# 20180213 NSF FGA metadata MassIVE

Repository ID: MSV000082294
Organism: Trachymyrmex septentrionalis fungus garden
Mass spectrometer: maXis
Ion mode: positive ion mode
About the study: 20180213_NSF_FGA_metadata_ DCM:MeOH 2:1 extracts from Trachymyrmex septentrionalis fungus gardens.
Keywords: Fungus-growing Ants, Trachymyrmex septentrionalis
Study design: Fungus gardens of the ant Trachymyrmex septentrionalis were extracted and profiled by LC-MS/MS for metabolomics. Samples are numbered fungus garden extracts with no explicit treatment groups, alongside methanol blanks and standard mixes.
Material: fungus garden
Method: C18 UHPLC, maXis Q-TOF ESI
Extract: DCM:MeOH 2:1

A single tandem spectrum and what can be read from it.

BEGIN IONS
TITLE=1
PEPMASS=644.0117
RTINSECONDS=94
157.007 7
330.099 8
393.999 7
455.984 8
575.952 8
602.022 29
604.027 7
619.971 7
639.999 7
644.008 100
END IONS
Neutral losses: C5H8 to 575.952.
